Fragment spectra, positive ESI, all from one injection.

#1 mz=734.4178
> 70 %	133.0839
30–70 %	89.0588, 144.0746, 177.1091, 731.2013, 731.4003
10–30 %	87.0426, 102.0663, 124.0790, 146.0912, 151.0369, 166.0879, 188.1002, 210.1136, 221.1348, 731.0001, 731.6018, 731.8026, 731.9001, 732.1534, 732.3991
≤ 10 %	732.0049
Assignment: Low-mass fragments fit 102.0663 C3H8N3O+. Elutes at 3.5 min.

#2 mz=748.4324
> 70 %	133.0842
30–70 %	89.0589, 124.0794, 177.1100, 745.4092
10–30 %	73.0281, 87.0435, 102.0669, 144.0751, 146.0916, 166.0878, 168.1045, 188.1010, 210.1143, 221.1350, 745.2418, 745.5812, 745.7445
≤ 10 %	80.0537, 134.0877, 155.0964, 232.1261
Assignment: Low-mass fragments fit 87.0435 C4H7O2+, 73.0281 C3H5O2+. Elutes at 3.4 min.

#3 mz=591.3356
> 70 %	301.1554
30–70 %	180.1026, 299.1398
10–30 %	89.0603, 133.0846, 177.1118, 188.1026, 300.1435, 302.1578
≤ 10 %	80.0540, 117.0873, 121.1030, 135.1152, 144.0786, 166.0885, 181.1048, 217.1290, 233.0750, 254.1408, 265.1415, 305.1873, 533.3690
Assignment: Low-mass fragments fit 89.0603 C4H9O2+. Often a marker: 89.0603 (polyethylene glycol unit); isomers are possible. Elutes at 5.0 min.

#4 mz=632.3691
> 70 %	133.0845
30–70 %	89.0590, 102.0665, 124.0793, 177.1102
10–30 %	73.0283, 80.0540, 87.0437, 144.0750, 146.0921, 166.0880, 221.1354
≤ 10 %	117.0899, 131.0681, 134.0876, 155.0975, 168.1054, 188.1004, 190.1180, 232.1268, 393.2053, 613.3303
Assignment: Low-mass fragments fit 146.0921 C5H12N3O2+, 87.0437 C4H7O2+, 73.0283 C3H5O2+. Elutes at 3.4 min.

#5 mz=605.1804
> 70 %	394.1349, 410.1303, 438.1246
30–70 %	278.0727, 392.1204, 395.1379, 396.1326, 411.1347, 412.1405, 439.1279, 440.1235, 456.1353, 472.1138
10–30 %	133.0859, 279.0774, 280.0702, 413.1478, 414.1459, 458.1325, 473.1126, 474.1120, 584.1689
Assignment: No confident match or formula. Elutes at 4.6 min.

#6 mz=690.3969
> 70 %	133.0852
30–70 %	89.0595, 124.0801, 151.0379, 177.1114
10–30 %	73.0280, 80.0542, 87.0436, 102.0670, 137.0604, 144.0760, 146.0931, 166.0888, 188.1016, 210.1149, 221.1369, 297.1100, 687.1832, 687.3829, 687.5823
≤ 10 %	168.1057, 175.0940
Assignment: Low-mass fragments fit 137.0604 C8H9O2+, 89.0595 C4H9O2+, 87.0436 C4H7O2+, 73.0280 C3H5O2+. Often a marker: 89.0595 (polyethylene glycol unit); isomers are possible. Elutes at 3.5 min.

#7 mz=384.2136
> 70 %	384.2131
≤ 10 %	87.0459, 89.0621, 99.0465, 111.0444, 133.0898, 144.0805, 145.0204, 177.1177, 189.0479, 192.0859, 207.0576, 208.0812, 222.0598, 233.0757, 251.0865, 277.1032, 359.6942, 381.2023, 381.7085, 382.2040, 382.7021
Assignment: Low-mass fragments fit 144.0805 C10H10N+, 111.0444 C6H7O2+. Elutes at 2.7 min.

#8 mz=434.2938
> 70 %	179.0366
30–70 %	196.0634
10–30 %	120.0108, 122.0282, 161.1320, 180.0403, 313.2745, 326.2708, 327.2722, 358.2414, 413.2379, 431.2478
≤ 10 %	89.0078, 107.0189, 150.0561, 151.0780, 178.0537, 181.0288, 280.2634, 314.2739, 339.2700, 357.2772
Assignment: The ion is C22H44NO5S+. Elutes at 5.5 min.
Annotated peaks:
120.0108 C3H6NO2S+
122.0282 C3H8NO2S+
150.0561 C8H8NO2+
151.0780 C6H15O2S+
161.1320 C12H17+
178.0537 C6H12NO3S+
196.0634 C6H14NO4S+
280.2634 C18H34NO+
313.2745 C19H37O3+
326.2708 C19H36NO3+
358.2414 C19H36NO3S+ (C3H8O2 lost)

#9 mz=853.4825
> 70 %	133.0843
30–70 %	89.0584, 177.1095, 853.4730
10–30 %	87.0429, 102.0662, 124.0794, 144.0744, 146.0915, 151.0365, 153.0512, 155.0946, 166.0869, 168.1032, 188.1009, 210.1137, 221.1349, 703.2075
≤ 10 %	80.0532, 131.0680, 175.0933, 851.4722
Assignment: Low-mass fragments fit 102.0662 C3H8N3O+. Elutes at 3.5 min.

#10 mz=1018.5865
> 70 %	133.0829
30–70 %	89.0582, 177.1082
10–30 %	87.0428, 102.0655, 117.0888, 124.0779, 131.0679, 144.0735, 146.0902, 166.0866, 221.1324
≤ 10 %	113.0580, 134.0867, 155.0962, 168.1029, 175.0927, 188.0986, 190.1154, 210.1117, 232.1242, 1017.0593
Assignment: Low-mass fragments fit 168.1029 C9H14NO2+, 102.0655 C3H8N3O+. Elutes at 3.4 min.

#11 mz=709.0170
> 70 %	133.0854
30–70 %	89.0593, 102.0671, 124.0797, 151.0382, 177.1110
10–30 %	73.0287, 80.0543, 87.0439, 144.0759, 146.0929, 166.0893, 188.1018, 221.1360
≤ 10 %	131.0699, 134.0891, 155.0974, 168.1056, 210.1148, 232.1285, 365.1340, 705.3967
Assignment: Low-mass fragments fit 89.0593 C4H9O2+, 87.0439 C4H7O2+, 73.0287 C3H5O2+. Often a marker: 89.0593 (polyethylene glycol unit); isomers are possible. Elutes at 3.6 min.

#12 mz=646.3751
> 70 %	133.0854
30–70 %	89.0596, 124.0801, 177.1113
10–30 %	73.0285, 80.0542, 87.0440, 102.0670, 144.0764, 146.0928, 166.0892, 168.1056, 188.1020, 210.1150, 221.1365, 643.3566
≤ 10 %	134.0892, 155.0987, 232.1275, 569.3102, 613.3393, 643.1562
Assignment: Low-mass fragments fit 144.0764 C5H10N3O2+, 89.0596 C4H9O2+, 87.0440 C4H7O2+, 73.0285 C3H5O2+. Often a marker: 89.0596 (polyethylene glycol unit); isomers are possible. Elutes at 3.5 min.

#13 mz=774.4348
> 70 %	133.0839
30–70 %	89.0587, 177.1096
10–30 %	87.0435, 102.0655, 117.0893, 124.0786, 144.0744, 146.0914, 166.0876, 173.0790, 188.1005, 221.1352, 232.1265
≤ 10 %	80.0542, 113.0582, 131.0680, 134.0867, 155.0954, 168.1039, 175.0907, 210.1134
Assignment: Low-mass fragments fit 87.0435 C4H7O2+. Elutes at 3.4 min.

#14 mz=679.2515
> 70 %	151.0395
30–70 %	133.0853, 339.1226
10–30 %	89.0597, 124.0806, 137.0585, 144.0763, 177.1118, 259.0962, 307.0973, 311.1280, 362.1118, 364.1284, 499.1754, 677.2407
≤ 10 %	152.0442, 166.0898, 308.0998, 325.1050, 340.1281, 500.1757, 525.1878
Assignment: Low-mass fragments fit 144.0763 C5H10N3O2+, 89.0597 C4H9O2+. Elutes at 4.5 min.

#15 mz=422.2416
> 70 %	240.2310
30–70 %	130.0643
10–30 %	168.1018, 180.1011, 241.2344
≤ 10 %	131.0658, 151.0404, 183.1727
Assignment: Ion formula probably C25H32N3O3+. A better scan would help confirm this. Elutes at 3.5 min.

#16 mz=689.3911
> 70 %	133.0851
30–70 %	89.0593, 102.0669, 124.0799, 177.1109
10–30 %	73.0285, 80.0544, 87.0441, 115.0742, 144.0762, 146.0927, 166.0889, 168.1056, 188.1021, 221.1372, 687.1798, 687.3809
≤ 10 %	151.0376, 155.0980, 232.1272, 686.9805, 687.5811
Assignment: Low-mass fragments fit 144.0762 C5H10N3O2+, 89.0593 C4H9O2+, 87.0441 C4H7O2+, 73.0285 C3H5O2+. Often a marker: 89.0593 (polyethylene glycol unit); isomers are possible. Elutes at 3.6 min.

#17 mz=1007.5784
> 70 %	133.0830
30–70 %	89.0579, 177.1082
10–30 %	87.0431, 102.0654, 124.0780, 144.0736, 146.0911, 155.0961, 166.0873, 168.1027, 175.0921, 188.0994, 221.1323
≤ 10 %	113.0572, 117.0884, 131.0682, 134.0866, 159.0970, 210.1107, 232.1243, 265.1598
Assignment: Low-mass fragments fit 168.1027 C9H14NO2+, 166.0873 C9H12NO2+. Elutes at 3.4 min.

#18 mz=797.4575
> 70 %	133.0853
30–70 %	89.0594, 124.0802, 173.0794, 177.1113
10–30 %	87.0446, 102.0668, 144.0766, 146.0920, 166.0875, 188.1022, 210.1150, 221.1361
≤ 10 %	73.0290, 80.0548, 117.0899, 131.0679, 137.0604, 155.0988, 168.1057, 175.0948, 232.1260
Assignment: Low-mass fragments fit 146.0920 C5H12N3O2+, 144.0766 C5H10N3O2+, 137.0604 C8H9O2+, 89.0594 C4H9O2+, 87.0446 C4H7O2+, 73.0290 C3H5O2+. Often a marker: 89.0594 (polyethylene glycol unit); isomers are possible. Elutes at 3.5 min.

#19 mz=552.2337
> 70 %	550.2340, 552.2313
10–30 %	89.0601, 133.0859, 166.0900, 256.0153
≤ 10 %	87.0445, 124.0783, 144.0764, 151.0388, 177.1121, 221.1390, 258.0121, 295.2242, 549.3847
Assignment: Low-mass fragments fit 144.0764 C5H10N3O2+, 89.0601 C4H9O2+. Elutes at 4.5 min.

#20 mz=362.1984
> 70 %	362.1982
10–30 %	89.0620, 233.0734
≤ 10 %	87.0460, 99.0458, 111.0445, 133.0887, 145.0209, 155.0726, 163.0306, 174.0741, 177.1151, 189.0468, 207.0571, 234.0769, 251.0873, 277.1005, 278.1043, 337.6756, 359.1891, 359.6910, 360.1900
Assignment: Low-mass fragments fit 111.0445 C6H7O2+. Elutes at 2.7 min.

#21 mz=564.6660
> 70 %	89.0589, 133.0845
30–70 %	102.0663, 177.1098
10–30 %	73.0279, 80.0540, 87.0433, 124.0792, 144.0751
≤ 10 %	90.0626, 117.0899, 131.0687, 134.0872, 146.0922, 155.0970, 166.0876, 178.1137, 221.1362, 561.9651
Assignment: Low-mass fragments fit 146.0922 C5H12N3O2+, 102.0663 C3H8N3O+, 73.0279 C3H5O2+. Elutes at 3.0 min.

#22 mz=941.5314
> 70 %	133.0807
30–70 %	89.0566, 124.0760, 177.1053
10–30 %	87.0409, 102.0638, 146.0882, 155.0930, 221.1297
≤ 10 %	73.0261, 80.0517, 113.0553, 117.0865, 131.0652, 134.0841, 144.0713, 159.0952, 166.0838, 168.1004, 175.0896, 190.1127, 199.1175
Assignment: Low-mass fragments fit 155.0930 C6H11N4O+, 124.0760 C7H10NO+. Elutes at 3.3 min.
